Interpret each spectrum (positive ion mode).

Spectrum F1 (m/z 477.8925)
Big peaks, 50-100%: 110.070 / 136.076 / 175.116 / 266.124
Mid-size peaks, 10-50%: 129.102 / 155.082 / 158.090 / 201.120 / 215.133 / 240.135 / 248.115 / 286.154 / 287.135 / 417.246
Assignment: No confident formula. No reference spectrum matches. Retention 3.0 min.

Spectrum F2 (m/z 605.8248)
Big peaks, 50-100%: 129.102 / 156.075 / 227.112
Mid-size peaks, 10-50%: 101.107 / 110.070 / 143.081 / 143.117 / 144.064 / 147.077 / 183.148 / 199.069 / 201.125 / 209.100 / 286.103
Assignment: Fragments with one fitting formula: 101.107 C5H13N2+. No confident formula. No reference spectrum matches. Retention 3.2 min.

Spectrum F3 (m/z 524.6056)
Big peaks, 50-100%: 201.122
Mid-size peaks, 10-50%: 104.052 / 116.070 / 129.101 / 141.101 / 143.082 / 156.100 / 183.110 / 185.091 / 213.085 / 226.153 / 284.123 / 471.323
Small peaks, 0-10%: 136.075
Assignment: Fragments with one fitting formula: 116.070 C5H10NO2+. No confident formula. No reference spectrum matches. Retention 3.6 min.

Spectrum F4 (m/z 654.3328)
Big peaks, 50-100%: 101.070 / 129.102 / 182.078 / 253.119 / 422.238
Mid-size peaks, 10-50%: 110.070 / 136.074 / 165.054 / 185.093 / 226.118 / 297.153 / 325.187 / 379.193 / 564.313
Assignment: Fragments with one fitting formula: 101.070 C4H9N2O+. No confident formula. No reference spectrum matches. Retention 3.8 min.

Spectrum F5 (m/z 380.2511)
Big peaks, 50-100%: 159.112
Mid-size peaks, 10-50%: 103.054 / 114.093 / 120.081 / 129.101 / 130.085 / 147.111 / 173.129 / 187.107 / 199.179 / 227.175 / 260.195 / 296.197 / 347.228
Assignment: No confident formula. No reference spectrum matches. Retention 4.0 min.

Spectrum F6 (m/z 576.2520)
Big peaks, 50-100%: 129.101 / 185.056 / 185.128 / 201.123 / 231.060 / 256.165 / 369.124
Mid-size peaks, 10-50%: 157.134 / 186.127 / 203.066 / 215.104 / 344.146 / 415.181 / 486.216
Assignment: No confident formula. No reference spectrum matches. Retention 4.2 min.

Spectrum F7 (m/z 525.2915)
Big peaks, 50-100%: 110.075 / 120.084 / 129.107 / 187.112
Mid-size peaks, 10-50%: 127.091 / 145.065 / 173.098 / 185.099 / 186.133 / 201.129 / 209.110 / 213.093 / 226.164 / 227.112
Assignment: No confident formula. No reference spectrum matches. Retention 4.3 min.

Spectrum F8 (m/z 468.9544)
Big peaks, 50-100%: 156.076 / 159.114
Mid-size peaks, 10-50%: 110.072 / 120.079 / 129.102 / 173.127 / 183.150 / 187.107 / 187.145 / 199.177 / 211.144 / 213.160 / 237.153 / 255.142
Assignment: No confident formula. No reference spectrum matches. Retention 4.4 min.

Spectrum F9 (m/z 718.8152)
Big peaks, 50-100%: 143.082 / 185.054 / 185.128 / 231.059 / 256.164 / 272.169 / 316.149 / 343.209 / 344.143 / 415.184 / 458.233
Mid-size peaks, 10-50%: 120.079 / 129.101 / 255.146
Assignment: No confident formula. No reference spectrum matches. Retention 4.4 min.

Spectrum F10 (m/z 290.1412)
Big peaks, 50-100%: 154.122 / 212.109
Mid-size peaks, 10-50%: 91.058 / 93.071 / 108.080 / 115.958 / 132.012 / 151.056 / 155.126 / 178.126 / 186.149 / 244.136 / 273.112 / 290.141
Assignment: Best ion formula, uncertain: C13H24NO4S+. Retention 4.5 min.
Peaks: 91.058: C4H11S+; 93.071: C7H9+; 108.080: C7H10N+; 132.012: C4H6NO2S+; 151.056: C9H11S+; 154.122: C9H16NO+; 178.126: C8H20NOS+; 186.149: C10H20NO2+; 212.109: C11H18NOS+ loss of C2H6O3; 244.136: C12H22NO2S+ loss of CH2O2; 273.112: C13H21O4S+ loss of NH3; 290.141: precursor

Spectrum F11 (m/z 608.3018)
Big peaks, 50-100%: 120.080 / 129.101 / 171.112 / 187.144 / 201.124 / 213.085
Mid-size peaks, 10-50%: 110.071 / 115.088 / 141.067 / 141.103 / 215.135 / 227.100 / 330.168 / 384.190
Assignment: Fragments with one fitting formula: 115.088 C5H11N2O+. No confident formula. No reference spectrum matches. Retention 4.5 min.

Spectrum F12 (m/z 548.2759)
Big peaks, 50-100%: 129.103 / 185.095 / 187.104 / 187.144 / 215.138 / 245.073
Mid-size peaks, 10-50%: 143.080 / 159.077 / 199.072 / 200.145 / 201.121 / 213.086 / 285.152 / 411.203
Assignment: No confident formula. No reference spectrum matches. Retention 4.6 min.

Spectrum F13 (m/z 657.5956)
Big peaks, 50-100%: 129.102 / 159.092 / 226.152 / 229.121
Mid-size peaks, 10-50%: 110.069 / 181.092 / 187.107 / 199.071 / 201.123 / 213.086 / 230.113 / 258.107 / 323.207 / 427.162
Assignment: No confident formula. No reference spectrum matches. Retention 4.7 min.

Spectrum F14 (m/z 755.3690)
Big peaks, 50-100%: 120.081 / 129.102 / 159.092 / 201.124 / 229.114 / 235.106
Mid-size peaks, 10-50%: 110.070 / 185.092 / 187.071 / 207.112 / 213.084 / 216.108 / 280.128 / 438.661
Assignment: No confident formula. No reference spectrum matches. Retention 5.0 min.

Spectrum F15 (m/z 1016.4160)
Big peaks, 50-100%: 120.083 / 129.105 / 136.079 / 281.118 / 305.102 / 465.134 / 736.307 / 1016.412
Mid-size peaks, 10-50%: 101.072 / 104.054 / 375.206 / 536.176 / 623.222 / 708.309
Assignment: Fragments with one fitting formula: 101.072 C4H9N2O+. No confident formula. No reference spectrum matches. Retention 5.4 min.

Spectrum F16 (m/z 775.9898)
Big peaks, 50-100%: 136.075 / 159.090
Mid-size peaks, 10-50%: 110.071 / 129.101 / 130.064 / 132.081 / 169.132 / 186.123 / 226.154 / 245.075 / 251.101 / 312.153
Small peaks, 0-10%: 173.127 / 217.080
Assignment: No confident formula. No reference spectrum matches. Retention 5.4 min.

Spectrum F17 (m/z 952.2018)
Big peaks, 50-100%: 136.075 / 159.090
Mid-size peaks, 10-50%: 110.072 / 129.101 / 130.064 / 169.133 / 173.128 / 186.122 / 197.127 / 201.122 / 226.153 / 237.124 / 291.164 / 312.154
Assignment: No confident formula. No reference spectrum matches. Retention 5.4 min.

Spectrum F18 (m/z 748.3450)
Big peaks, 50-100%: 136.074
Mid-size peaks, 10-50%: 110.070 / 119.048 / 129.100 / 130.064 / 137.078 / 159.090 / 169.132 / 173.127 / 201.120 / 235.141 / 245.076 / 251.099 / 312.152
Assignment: No confident formula. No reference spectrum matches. Retention 5.5 min.

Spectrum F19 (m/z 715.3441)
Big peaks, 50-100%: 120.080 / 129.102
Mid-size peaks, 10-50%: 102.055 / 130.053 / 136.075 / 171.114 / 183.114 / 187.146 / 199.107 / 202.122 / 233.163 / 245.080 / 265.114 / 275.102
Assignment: Fragments with one fitting formula: 102.055 C4H8NO2+. No confident formula. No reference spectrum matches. Retention 5.6 min.

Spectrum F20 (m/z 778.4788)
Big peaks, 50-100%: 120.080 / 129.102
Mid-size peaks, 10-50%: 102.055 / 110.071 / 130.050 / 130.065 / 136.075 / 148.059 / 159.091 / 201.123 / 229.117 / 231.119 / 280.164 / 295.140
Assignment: Fragments with one fitting formula: 102.055 C4H8NO2+. No confident formula. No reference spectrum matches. Retention 5.9 min.

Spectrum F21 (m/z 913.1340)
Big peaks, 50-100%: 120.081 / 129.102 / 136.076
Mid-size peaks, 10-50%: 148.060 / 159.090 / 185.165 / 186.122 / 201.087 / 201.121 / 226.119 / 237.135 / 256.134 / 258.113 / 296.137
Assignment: No confident formula. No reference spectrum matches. Retention 6.1 min.

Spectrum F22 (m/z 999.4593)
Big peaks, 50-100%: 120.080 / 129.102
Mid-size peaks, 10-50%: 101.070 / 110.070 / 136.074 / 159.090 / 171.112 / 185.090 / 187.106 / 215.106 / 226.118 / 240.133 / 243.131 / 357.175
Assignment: Fragments with one fitting formula: 101.070 C4H9N2O+. No confident formula. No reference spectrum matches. Retention 6.4 min.

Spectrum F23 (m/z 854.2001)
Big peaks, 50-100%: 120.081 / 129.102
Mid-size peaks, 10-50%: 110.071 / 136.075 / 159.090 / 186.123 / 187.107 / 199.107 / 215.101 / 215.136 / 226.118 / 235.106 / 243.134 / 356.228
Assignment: No confident formula. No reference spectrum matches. Retention 6.4 min.

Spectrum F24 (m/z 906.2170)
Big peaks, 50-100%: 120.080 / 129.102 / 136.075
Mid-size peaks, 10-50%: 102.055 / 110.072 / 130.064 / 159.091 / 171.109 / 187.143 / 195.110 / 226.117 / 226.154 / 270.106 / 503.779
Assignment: Fragments with one fitting formula: 102.055 C4H8NO2+. No confident formula. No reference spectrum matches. Retention 6.4 min.

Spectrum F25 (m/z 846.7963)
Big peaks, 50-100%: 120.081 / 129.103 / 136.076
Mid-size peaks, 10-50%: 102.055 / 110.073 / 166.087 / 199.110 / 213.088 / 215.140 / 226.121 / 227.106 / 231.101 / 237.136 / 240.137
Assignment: Fragments with one fitting formula: 102.055 C4H8NO2+. No confident formula. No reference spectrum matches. Retention 6.5 min.

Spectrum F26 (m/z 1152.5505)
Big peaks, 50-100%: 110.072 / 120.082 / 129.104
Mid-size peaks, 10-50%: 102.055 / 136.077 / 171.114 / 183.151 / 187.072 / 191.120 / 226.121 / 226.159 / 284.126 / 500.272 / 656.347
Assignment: Fragments with one fitting formula: 102.055 C4H8NO2+. No confident formula. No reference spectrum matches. Retention 6.5 min.

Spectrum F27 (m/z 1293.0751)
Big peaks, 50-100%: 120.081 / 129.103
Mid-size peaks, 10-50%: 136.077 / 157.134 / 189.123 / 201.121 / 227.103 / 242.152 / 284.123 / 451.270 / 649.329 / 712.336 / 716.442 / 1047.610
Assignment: No confident formula. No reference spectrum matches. Retention 6.5 min.

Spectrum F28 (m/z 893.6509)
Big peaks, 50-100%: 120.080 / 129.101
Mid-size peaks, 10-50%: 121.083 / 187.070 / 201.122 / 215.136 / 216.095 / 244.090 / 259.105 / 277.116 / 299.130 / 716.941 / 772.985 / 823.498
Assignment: No confident formula. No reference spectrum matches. Retention 6.6 min.

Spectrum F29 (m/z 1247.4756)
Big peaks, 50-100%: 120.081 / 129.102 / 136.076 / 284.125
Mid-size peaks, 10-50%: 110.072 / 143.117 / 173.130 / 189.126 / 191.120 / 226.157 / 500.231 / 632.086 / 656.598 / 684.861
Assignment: No confident formula. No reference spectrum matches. Retention 6.7 min.

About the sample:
Species: Homo sapiens
MS platform: maXis
Preparation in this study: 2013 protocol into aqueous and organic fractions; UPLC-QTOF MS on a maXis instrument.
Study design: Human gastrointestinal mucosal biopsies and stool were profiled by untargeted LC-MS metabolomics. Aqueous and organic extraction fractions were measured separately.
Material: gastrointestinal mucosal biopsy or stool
Method: aqueous extract, maXis
Project: Human dataset
Keywords: Human, Gastrointestinal tract
Accession: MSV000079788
